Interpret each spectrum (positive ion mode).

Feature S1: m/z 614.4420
81.071,8 (C6H9+)
83.086,2
95.086,4 (C7H11+)
105.070,3
107.086,4
109.102,3
121.101,5 (C9H13+)
133.101,3
135.117,8 (C10H15+)
147.117,7 (C11H15+)
149.132,7 (C11H17+)
159.117,8 (C12H15+)
161.132,10 (C12H17+)
163.076,4
163.148,6 (C12H19+)
175.148,10 (C13H19+)
177.128,6 (C12H17O+)
181.123,5 (C11H17O2+)
187.148,2
189.164,5 (C14H21+)
195.138,6 (C12H19O2+)
201.164,7 (C15H21+)
203.180,3
205.122,13 (C13H17O2+)
207.138,3
215.179,6 (C16H23+)
221.155,4 (C14H21O2+)
229.196,3
243.211,5 (C18H27+)
247.169,5 (C16H23O2+)
261.185,3
275.201,6 (C18H27O2+)
321.258,4
339.269,7 (C24H35O+)
355.263,24 (C24H35O2+)
357.279,100 (C24H37O2+)
Identity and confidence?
Best ion formula, uncertain: C37H60NO6+. Confidence 0.68. RT = 6.1 min

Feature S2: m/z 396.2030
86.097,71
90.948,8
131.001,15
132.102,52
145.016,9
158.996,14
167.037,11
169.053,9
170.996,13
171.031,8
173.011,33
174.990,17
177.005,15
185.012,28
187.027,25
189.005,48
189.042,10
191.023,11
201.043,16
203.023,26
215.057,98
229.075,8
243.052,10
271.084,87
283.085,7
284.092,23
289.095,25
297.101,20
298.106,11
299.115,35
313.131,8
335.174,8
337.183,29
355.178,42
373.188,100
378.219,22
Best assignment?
Reads as metal adduct ion. Confidence 0.60. RT = 5.9 min

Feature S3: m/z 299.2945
55.055,21 (C4H7+)
57.071,25 (C4H9+)
67.055,68 (C5H7+)
69.034,7 (C4H5O+)
69.071,38 (C5H9+)
71.050,13 (C4H7O+)
71.086,10 (C5H11+)
79.055,8 (C6H7+)
81.034,14
81.071,98 (C6H9+)
83.086,43 (C6H11+)
85.102,8 (C6H13+)
86.011,5
93.070,7 (C7H9+)
95.050,33
95.086,100 (C7H11+)
97.102,38 (C7H13+)
107.049,9
109.102,60 (C8H13+)
111.117,18 (C8H15+)
119.086,5
121.065,8
121.102,5 (C9H13+)
123.117,20 (C9H15+)
133.102,5
137.133,8 (C10H17+)
141.910,4
145.101,6
147.079,5
147.117,5
187.112,14
197.131,4
225.888,5
255.929,5
Best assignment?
Ion C19H39O2+, likely [M+H]+ of C19H38O2; structure open. Confidence 0.84. RT = 6.2 min.
Ranked candidates for C19H38O2 [M+H]+: nonadec-10-ene-1,2-diol, CCCCCCCCC=CCCCCCCCC(O)CO 0.07; 10-hydroxynonadecan-2-one, CCCCCCCCCC(O)CCCCCCCC(C)=O 0.05; something else 0.88

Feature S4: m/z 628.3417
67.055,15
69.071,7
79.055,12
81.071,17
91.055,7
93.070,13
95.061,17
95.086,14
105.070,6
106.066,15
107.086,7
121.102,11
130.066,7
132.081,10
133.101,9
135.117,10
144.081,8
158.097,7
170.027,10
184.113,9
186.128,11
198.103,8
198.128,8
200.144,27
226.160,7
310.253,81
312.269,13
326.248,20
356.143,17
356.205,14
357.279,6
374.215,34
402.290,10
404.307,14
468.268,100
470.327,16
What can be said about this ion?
By mass alone: 158.097 C11H12N+, 144.081 C10H10N+, 135.117 C10H15+, 133.101 C10H13+, 132.081 C9H10N+, 130.066 C9H8N+, 121.102 C9H13+, 107.086 C8H11+, 106.066 C7H8N+, 105.070 C8H9+, 95.086 C7H11+, 95.061 C5H7N2+, 93.070 C7H9+, 91.055 C7H7+. RT = 6.0 min

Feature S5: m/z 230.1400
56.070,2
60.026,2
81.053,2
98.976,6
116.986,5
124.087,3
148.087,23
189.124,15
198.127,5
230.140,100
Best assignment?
Best ion formula, uncertain: C12H16N5+. This ion alone may not settle the call. RT = 6.2 min

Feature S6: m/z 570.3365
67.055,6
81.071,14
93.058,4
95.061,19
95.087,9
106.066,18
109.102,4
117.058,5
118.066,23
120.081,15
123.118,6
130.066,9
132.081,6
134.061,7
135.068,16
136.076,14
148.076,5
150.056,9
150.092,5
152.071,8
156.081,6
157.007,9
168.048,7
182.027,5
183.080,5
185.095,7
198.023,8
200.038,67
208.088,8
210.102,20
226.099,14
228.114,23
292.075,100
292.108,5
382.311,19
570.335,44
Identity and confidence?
By mass alone: 156.081 C11H10N+, 152.071 C8H10NO2+, 150.092 C9H12NO+, 136.076 C8H10NO+, 132.081 C9H10N+, 130.066 C9H8N+, 120.081 C8H10N+, 118.066 C8H8N+, 106.066 C7H8N+, 95.061 C5H7N2+. RT = 6.2 min

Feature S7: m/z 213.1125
53.039,2
59.050,3 (C3H7O+)
67.055,2 (C5H7+)
71.050,2 (C4H7O+)
73.066,39 (C4H9O+)
81.034,6 (C5H5O+)
83.050,2
88.076,6
93.034,3 (C6H5O+)
93.071,2 (C7H9+)
95.049,3 (C6H7O+)
97.065,8 (C6H9O+)
109.029,12 (C6H5O2+)
111.044,3 (C6H7O2+)
121.957,4
124.052,5
125.060,4 (C7H9O2+)
139.039,27 (C7H7O3+)
141.055,48 (C7H9O3+)
145.043,3
213.113,100 (C11H17O4+ precursor)
What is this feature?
Ion C11H17O4+, likely [M+H]+ of C11H16O4; structure open. Confidence 0.84. RT = 6.1 min

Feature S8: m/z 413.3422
57.071,7 (C4H9+)
65.903,5
69.071,16 (C5H9+)
81.071,5 (C6H9+)
83.086,15 (C6H11+)
97.102,9 (C7H13+)
109.102,11 (C8H13+)
123.117,6 (C9H15+)
133.000,5
135.081,5 (C9H11O+)
151.076,100 (C9H11O2+)
165.092,7 (C10H13O2+)
177.091,70 (C11H13O2+)
189.091,14 (C12H13O2+)
189.120,6
191.107,71 (C12H15O2+)
203.107,17 (C13H15O2+)
205.123,39 (C13H17O2+)
209.222,5
217.122,14 (C14H17O2+)
231.138,7 (C15H19O2+)
301.145,6
377.237,7
413.341,26 (C28H45O2+ precursor)
What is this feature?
Tentatively CC(C)=CCCC(C)CCCC(C)=CCCC1(C)CCc2cc(O)c(C)c(C)c2O1 or a related isomer (C28H44O2, [M+H]+). Likely class: Prenol lipids. Confidence 0.52. RT = 6.0 min.
Ranked candidates for C28H44O2 [M+H]+: CC(C)=CCCC(C)CCCC(C)=CCCC1(C)CCc2cc(O)c(C)c(C)c2O1 0.31; CC(=CCCC1(C)CCc2c(C)c(O)cc(C)c2O1)CCC=C(C)CCCC(C)C 0.20; C=CC(C(C)CCC=C(C)CCCC(C)C)C1(C)CCc2c(C)c(O)cc(C)c2O1 0.03; something else 0.46

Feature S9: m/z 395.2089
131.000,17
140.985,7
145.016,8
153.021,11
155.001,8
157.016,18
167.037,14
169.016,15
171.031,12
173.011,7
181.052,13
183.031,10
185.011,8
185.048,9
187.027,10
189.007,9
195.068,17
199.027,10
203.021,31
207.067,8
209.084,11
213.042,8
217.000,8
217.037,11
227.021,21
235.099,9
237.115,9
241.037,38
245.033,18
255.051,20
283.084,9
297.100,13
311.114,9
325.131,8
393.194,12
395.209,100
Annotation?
Reads as metal adduct ion. Confidence 0.73. RT = 6.1 min

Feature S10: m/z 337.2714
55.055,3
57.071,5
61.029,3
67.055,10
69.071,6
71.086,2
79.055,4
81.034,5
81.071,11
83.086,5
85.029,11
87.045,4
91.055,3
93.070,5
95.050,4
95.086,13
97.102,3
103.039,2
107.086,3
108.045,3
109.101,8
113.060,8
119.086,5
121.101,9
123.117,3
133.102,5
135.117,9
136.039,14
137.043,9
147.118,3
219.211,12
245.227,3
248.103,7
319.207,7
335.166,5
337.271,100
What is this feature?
By mass alone: 135.117 C10H15+, 133.102 C10H13+, 123.117 C9H15+, 121.101 C9H13+, 119.086 C9H11+, 113.060 C6H9O2+, 109.101 C8H13+, 108.045 C6H6NO+, 107.086 C8H11+, 103.039 C4H7O3+, 97.102 C7H13+, 95.086 C7H11+, 95.050 C6H7O+, 93.070 C7H9+, 91.055 C7H7+, 87.045 C4H7O2+, 83.086 C6H11+, 81.034 C5H5O+, 79.055 C6H7+, 71.086 C5H11+. Often a marker: 91.055 (benzyl or tropylium); isomers are possible. RT = 5.8 min

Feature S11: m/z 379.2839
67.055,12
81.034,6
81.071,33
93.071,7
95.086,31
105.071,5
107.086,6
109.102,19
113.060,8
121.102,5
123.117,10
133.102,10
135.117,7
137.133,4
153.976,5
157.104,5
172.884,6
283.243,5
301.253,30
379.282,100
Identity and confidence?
Tentative formulas, best first: C23H39O4+ 0.72. Under C23H39O4+: fragment formulas: 301.253 C21H33O+, 283.243 C21H31+, 137.133 C10H17+, 135.117 C10H15+, 133.102 C10H13+, 123.117 C9H15+, 121.102 C9H13+, 113.060 C6H9O2+, 109.102 C8H13+, 107.086 C8H11+, 105.071 C8H9+, 95.086 C7H11+, 93.071 C7H9+, 81.071 C6H9+, 81.034 C5H5O+, 67.055 C5H7+. RT = 6.2 min

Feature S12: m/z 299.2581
55.055,21 (C4H7+)
57.071,90 (C4H9+)
67.055,38 (C5H7+)
69.071,55 (C5H9+)
71.086,95 (C5H11+)
73.066,12 (C4H9O+)
79.055,17 (C6H7+)
81.071,98 (C6H9+)
83.086,68 (C6H11+)
93.070,12 (C7H9+)
95.086,50 (C7H11+)
97.102,76 (C7H13+)
107.086,36 (C8H11+)
109.102,53 (C8H13+)
111.117,37 (C8H15+)
119.086,14 (C9H11+)
121.101,20 (C9H13+)
123.117,47 (C9H15+)
125.133,14 (C9H17+)
133.101,29 (C10H13+)
135.117,11 (C10H15+)
137.096,11 (C9H13O+)
137.133,12 (C10H17+)
141.128,100 (C9H17O+)
147.117,17 (C11H15+)
151.112,11 (C10H15O+)
161.133,13 (C12H17+)
163.148,15 (C12H19+)
175.148,14
179.143,12
189.165,11
245.227,40 (C18H29+)
253.252,22 (C17H33O+)
263.237,33 (C18H31O+)
281.248,18 (C18H33O2+)
299.259,56 (C18H35O3+ precursor)
Identity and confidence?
Ion C18H35O3+, likely [M+H]+ of C18H34O3; structure open. Confidence 0.83. RT = 5.9 min.
Ranked candidates for C18H34O3 [M+H]+: 9-Oxooctadecanoic acid, CCCCCCCCCC(=O)CCCCCCCC(=O)O 0.30; 10-Oxooctadecanoic acid, CCCCCCCCC(=O)CCCCCCCCC(=O)O 0.05; FA 18:1+1O, CCCCCCCCC1OC1CCCCCCCC(=O)O 0.04; something else 0.61

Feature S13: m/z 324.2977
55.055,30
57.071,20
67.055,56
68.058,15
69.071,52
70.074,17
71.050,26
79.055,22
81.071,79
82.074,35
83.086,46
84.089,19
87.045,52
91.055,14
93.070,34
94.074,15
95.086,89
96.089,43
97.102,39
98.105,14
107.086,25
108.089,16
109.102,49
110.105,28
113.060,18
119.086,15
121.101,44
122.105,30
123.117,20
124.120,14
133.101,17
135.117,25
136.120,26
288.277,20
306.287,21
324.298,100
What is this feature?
Composition C21H39O2+; not identified further. The selected precursor is its M+1 isotope peak. Confidence 0.93. RT = 5.9 min

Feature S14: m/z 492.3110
67.055,18 (C5H7+)
79.055,12 (C6H7+)
81.071,32 (C6H9+)
93.070,20 (C7H9+)
95.086,32 (C7H11+)
105.070,19 (C8H9+)
107.086,38 (C8H11+)
109.101,25 (C8H13+)
119.086,29 (C9H11+)
121.102,35 (C9H13+)
133.101,23 (C10H13+)
135.117,43 (C10H15+)
136.039,22 (C7H6NO2+)
145.101,16 (C11H13+)
147.117,31 (C11H15+)
149.133,27 (C11H17+)
154.049,22
159.117,24 (C12H15+)
161.133,28 (C12H17+)
163.148,13 (C12H19+)
175.149,23 (C13H19+)
177.128,20 (C12H17O+)
185.133,20 (C14H17+)
187.148,16 (C14H19+)
189.164,14 (C14H21+)
199.148,14 (C15H19+)
201.164,34 (C15H21+)
203.143,12 (C14H19O+)
211.148,21 (C16H19+)
215.179,34
218.081,21 (C12H12NO3+)
229.159,12 (C16H21O+)
236.092,48 (C12H14NO4+)
321.258,48 (C24H33+)
339.268,64 (C24H35O+)
492.311,100 (C31H42NO4+ precursor)
Identity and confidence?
Ion C31H42NO4+, likely [M+H-2H2O]+ of C31H45NO6; structure open. Likely class: Steroids and steroid derivatives. Confidence 0.86. RT = 6.0 min.
Ranked candidates for C31H45NO6 [M+H-2H2O]+: CC(CCC(=O)Nc1ccc(O)c(C(=O)O)c1)C1CCC2C3CCC4CC(O)CCC4(C)C3CC(O)C12C (in silico) 0.12; CC(CCC(=O)Nc1ccc(O)c(C(=O)O)c1)C1CCC2C3C(O)CC4CC(O)CCC4(C)C3CCC12C 0.05; something else 0.83

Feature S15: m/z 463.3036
55.957,3
68.953,3
81.071,7 (C6H9+)
95.086,4 (C7H11+)
134.060,5
135.064,6 (C5H11O4+)
165.092,7 (C10H13O2+)
174.926,4
178.051,12
179.055,6 (C6H11O6+)
183.875,4
238.072,4
239.075,4
246.185,4
306.760,4
403.283,33 (C23H40NaO4+)
445.368,4
456.685,4
463.302,100 (C25H44NaO6+ precursor)
Identity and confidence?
Best ion formula, uncertain: C25H44NaO6+. This scan alone may not settle the call. Confidence 0.69. RT = 6.1 min.
Ranked candidates for C25H44O6 [M+Na]+: 2-acetyloxypropyl (Z,12R)-12-acetyloxyoctadec-9-enoate, CCCCCCC(CC=CCCCCCCCC(=O)OCC(C)OC(C)=O)OC(C)=O 0.16; something else 0.84

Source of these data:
Sample origin: Homo sapiens
Acquired on: Q Exactive
Treatment: anti-inflammatory diet
Time: visit T1
Clinical group: rheumatoid arthritis
Material: feces
Method: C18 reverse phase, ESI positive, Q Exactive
Extract: methanol-water (1:1)
Data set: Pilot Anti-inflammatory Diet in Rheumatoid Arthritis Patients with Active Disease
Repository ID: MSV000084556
